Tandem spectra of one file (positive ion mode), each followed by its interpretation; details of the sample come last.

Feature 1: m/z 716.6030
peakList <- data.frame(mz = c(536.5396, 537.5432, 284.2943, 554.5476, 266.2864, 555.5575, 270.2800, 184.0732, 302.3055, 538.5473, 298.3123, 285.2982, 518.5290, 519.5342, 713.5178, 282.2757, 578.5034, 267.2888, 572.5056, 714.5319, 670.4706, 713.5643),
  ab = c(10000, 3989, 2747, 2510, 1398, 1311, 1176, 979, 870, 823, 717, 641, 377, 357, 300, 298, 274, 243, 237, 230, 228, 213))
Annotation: A weak lead: HexCer 35:0;O2, C41H81NO8, [M+H]+. Retention 10.3 min.

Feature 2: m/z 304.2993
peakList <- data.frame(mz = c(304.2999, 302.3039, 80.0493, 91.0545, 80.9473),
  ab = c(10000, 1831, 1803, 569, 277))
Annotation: The ion is C21H38N+. Likely class: Pyridines and derivatives. Retention 10.5 min.

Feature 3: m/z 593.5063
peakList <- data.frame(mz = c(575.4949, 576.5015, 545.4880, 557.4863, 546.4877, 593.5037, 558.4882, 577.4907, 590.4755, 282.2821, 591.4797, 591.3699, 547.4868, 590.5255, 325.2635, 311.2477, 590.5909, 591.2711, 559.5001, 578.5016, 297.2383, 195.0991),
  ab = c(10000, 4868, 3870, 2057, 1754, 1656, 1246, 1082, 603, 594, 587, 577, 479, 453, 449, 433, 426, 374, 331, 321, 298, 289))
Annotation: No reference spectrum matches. Candidate ion formulas, none certain: C36H69N2O2S+ (score 0.60, explains 54%). Top candidate: [M+H]+ of C36H68N2O2S. Losses from the precursor: H2O to 575.4949, 2 H2O to 557.4863. Retention 10.7 min.

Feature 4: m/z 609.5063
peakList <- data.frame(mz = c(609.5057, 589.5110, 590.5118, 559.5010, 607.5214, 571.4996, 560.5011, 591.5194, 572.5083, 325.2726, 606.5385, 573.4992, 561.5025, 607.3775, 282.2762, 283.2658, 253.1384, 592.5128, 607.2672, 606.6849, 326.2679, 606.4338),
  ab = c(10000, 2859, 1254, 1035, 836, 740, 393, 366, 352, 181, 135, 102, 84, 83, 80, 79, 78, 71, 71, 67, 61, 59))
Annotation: Reads as inorganic or metal-containing ion. Retention 11.1 min.

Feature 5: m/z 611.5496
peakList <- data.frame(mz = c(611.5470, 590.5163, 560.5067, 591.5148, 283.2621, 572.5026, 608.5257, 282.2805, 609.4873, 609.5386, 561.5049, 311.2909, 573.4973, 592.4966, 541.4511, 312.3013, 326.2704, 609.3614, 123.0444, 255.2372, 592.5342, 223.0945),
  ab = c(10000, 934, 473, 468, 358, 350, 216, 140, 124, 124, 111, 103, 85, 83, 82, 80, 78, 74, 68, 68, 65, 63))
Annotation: Reads as inorganic or metal-containing ion. Retention 11.5 min.

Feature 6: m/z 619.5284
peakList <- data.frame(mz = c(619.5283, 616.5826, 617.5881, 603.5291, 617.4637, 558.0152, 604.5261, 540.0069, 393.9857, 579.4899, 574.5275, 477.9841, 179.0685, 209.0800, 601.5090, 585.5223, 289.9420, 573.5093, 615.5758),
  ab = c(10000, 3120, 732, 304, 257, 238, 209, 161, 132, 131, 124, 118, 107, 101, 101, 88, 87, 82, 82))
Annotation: Reads as inorganic or metal-containing ion. Retention 12.0 min.

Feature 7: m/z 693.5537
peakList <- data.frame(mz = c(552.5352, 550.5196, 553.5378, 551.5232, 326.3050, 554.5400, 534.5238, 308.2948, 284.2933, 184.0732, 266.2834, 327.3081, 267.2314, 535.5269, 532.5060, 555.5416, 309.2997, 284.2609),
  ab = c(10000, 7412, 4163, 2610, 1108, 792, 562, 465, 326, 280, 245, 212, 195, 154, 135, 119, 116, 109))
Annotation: A weak lead: PE-Cer 35:0;O3, C37H77N2O7P, [M+H]+. Retention 12.2 min.

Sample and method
Organism: Homo sapiens
Acquired on: maXis
Extract: methanol
Material: saliva
Time: time point 9
Title: SEED - Saliva Metabolomics
